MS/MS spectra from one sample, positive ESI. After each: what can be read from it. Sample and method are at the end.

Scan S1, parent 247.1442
55.055 <30> C4H7+ loss of C10H12N2O2, 81.070 <20> C6H9+ loss of C8H10N2O2, 83.049 <17> C5H7O+ loss of C9H12N2O, 84.081 <17> C5H10N+ loss of C9H9NO2,
91.054 <12> C7H7+ loss of C7H12N2O2, 101.060 <34> C5H9O2+ loss of C9H10N2, 120.081 <16> C8H10N+ loss of C6H9NO2, 124.087 <101>,
130.065 <65> C9H8N+ loss of C5H11NO2, 131.086 <13> C10H11+ loss of C4H8N2O2, 132.081 <14> C9H10N+ loss of C5H9NO2, 133.101 <25>,
147.092 <94> C9H11N2+ loss of C5H8O2, 147.117 <13> C11H15+ loss of C3H4N2O2, 148.096 <12>, 148.112 <14> C10H14N+ loss of C4H5NO2,
169.122 <17> C10H17O2+ loss of C4H2N2, 182.081 <15>, 193.122 <21> C12H17O2+ loss of C2H2N2, 211.133 <18>,
225.091 <16>, 247.144 <999> C14H19N2O2+ precursor
Result: Ion formula C14H19N2O2+; adduct and structure open. This scan alone may not settle the call. Estimated probability 0.96. RT = 122 s

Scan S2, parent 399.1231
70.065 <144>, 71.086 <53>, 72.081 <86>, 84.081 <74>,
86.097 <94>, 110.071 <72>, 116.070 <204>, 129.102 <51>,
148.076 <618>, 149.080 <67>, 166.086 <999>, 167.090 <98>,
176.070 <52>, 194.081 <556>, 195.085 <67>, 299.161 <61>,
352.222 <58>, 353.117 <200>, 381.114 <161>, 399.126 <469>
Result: Mass differences fit H2O to 381.114, CH2O2 to 353.117. By mass alone: 116.070 C5H10NO2+, 86.097 C5H12N+, 84.081 C5H10N+, 72.081 C4H10N+, 71.086 C5H11+, 70.065 C4H8N+. Formula candidates: C17H23N2O7S+ (score 0.17, explains 90%). RT = 123 s

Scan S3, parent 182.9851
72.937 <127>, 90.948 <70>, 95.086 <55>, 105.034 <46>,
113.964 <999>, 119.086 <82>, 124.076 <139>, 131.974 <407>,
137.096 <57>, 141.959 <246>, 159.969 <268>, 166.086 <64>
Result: Reads as inorganic or metal-containing ion. Estimated probability 0.80. RT = 123 s

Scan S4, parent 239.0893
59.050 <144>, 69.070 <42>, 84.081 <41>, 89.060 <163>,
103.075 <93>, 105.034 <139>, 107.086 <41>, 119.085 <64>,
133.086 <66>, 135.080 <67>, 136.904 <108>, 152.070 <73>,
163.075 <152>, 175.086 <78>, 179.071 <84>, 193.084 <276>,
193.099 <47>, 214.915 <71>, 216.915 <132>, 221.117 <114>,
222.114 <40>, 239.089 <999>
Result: Mass differences fit CH2O2 to 193.084. By mass alone: 119.085 C9H11+, 107.086 C8H11+, 89.060 C4H9O2+, 84.081 C5H10N+, 69.070 C5H9+, 59.050 C3H7O+. Possible markers: 89.060 (polyethylene glycol unit). RT = 123 s

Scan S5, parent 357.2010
70.065 <96> C4H8N+, 83.086 <67> C6H11+, 86.060 <415> C4H8NO+, 86.097 <55> C5H12N+,
88.076 <702> C4H10NO+, 89.060 <69> C4H9O2+, 94.065 <64> C6H8N+, 112.076 <98> C6H10NO+,
126.091 <224> C7H12NO+, 127.063 <85>, 128.071 <155> C6H10NO2+, 136.076 <53> C8H10NO+,
145.073 <118>, 146.081 <268> C6H12NO3+, 154.086 <60> C8H12NO2+, 196.097 <114> C10H14NO3+ loss of C7H15NO3,
212.128 <98> C11H18NO3+ loss of C6H11NO3, 214.107 <999> C10H16NO4+ loss of C7H13NO2, 214.143 <64> C11H20NO3+ loss of C6H9NO3, 215.111 <119>,
232.118 <572> C10H18NO5+ loss of C7H11NO, 233.121 <61>
Result: Best ion formula, uncertain: C17H29N2O6+. This ion alone may not settle the call. Estimated probability 0.52. RT = 124 s

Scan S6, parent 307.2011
83.086 <57> C6H11+, 122.096 <313> C8H12N+ loss of C9H15NO3, 126.091 <88> C7H12NO+ loss of C10H15NO2, 164.107 <92> C10H14NO+ loss of C7H13NO2,
182.118 <999> C10H16NO2+ loss of C7H11NO, 183.121 <115>, 247.180 <185> C15H23N2O+ loss of C2H4O2, 307.201 <126> C17H27N2O3+ precursor
Result: Best ion formula, uncertain: C17H27N2O3+. Estimated probability 0.51. RT = 124 s

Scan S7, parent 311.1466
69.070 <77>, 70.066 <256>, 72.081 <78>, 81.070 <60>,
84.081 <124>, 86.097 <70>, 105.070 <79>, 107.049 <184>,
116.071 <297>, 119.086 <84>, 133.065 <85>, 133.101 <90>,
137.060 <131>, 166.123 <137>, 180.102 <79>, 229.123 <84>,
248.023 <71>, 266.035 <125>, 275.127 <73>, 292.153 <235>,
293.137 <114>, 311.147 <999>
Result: Mass differences fit H2O to 293.137, 2 H2O to 275.127. By mass alone: 119.086 C9H11+, 116.071 C5H10NO2+, 105.070 C8H9+, 86.097 C5H12N+, 84.081 C5H10N+, 81.070 C6H9+, 72.081 C4H10N+, 70.066 C4H8N+, 69.070 C5H9+. Possible markers: 86.097 (leucine or isoleucine immonium), 84.081 (lysine or pipecolate immonium), 70.066 (proline immonium). RT = 125 s

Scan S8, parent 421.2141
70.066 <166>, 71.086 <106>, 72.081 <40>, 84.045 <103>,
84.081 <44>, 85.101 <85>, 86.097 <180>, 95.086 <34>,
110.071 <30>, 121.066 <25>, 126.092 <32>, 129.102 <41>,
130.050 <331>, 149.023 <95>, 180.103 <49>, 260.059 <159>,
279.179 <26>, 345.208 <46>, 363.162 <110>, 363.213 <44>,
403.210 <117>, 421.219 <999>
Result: By mass alone: 130.050 C5H8NO3+, 121.066 C8H9O+, 95.086 C7H11+, 86.097 C5H12N+, 85.101 C6H13+, 84.081 C5H10N+, 84.045 C4H6NO+, 72.081 C4H10N+, 71.086 C5H11+, 70.066 C4H8N+. Possible markers: 86.097 (leucine or isoleucine immonium), 84.045 (glutamate or glutamine fragment), 70.066 (proline immonium). RT = 125 s

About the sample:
Organism: Rattus norvegicus
MS platform: Q Exactive
Material: feces
Dataset: ONR RatStudy
Accession: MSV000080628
